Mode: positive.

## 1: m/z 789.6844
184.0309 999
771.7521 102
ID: Best ion formula, uncertain: C45H94N2O6P+. This scan alone may not settle the call. Elutes at 23.7 min.

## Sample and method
Mass spectrometer: LTQ Velos ETD
Sample: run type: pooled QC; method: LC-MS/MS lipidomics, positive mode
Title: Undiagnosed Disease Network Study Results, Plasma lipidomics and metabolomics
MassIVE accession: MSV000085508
